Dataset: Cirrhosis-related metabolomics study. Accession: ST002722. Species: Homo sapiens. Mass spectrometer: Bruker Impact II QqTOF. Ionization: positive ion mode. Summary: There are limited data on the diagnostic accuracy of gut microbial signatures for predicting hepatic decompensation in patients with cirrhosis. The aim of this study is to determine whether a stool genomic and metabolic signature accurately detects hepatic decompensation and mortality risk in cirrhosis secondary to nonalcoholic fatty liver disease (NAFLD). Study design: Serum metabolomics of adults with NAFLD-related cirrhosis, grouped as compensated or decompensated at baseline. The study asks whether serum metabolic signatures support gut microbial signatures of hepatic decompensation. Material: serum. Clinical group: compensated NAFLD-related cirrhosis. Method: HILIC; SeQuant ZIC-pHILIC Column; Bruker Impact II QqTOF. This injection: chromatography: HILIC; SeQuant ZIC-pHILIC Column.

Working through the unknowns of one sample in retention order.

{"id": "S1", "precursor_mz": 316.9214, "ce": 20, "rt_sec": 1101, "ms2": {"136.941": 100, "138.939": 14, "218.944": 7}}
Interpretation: Probably not a sample metabolite as such: salt cluster ion, C4H9O8PNaK2+. (p = 0.96)

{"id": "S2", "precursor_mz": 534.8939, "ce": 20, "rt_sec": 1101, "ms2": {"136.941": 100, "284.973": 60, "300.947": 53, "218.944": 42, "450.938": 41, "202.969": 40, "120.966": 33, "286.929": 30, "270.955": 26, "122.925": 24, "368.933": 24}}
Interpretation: Reads as inorganic or metal-containing ion. (p = 0.80)

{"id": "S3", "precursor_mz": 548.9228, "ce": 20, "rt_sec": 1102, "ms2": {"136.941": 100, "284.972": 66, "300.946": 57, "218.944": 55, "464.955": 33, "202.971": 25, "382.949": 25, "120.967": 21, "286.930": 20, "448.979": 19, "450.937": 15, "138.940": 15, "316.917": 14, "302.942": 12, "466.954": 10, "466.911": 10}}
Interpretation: Reads as inorganic or metal-containing ion. (p = 0.80)

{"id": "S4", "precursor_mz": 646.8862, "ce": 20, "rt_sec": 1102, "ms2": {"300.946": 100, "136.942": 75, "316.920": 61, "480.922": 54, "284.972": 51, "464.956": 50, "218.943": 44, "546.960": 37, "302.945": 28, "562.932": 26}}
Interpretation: Reads as inorganic or metal-containing ion. (p = 0.80)

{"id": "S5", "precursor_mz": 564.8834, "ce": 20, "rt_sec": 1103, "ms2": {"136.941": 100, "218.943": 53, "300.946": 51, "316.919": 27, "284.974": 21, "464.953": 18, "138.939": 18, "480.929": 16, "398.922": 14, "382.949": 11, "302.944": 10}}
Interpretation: Reads as inorganic or metal-containing ion. (p = 0.80) The spectrum may be mixed.

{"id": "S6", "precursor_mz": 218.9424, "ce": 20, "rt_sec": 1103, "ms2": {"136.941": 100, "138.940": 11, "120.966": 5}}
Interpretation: Probably not a sample metabolite as such: salt cluster ion, C2H6O6PNaK+. (p = 0.97)

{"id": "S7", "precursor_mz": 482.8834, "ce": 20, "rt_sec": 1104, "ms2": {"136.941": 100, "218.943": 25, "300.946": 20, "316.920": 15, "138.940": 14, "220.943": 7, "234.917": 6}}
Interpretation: Reads as inorganic or metal-containing ion. (p = 0.80)

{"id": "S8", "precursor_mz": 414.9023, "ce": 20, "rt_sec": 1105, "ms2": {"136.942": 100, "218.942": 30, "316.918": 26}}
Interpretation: Reads as inorganic or metal-containing ion. A better scan would help confirm this. (p = 0.77)

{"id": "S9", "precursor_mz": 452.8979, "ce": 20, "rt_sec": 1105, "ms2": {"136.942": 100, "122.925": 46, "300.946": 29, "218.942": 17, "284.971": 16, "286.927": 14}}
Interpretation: Reads as inorganic or metal-containing ion. (p = 0.80)

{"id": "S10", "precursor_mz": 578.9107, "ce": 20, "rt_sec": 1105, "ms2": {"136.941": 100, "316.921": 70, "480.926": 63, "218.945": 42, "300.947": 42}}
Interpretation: Reads as inorganic or metal-containing ion. (p = 0.80)

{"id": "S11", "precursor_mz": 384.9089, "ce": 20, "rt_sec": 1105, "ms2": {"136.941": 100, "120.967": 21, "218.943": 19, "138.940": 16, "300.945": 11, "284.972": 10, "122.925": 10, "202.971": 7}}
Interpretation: Reads as inorganic or metal-containing ion. (p = 0.80)

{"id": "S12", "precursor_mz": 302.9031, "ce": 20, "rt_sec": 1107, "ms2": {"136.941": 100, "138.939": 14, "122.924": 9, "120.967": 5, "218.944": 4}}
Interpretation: Reads as inorganic or metal-containing ion. (p = 0.80)

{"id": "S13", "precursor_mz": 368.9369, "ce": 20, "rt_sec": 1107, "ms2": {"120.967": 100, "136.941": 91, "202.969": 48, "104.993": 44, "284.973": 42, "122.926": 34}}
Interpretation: Reads as inorganic or metal-containing ion. (p = 0.80)

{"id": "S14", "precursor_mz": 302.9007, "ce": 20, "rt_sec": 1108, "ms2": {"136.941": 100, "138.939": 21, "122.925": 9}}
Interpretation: Reads as inorganic or metal-containing ion. A better scan would help confirm this. (p = 0.78)

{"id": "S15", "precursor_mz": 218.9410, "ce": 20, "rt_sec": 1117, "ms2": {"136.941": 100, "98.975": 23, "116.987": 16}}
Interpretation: Reads as inorganic or metal-containing ion. (p = 0.80)

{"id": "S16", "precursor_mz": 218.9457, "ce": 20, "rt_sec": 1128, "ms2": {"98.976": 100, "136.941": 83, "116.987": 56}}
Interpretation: Reads as inorganic or metal-containing ion. (p = 0.80)

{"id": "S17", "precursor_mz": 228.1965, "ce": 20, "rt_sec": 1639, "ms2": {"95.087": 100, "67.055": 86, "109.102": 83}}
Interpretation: Ion formula C13H26NO2+; adduct and structure open. (p = 0.98).
Peak assignments: 109.102 = C8H13+; 95.087 = C7H11+; 67.055 = C5H7+

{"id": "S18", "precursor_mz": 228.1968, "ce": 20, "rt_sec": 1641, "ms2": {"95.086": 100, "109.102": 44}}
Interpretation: Ion formula C13H26NO2+; adduct and structure open. A better scan would help confirm this. (p = 0.98).
Peak assignments: 109.102 = C8H13+; 95.086 = C7H11+

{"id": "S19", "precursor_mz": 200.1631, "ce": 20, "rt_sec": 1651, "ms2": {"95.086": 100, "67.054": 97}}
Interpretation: Ion formula C11H22NO2+; adduct and structure open. A better scan would help confirm this. (p = 0.98).
Peak assignments: 95.086 = C7H11+; 67.054 = C5H7+

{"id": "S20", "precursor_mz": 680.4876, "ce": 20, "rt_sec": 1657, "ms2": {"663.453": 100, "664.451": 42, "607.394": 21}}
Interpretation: Ion formula probably C42H67NO4P+. (p = 0.67).
Peak assignments: 664.451 = C41H63NO4P+; 663.453 = C42H64O4P+; 607.394 = C38H56O4P+

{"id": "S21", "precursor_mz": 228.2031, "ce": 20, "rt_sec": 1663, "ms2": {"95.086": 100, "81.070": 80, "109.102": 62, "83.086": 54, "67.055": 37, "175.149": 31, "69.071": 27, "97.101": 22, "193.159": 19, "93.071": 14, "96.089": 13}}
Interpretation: No annotation.

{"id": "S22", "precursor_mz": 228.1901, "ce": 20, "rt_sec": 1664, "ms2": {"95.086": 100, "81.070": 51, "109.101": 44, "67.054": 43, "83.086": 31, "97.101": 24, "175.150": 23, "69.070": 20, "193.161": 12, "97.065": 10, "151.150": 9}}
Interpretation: Unassigned.
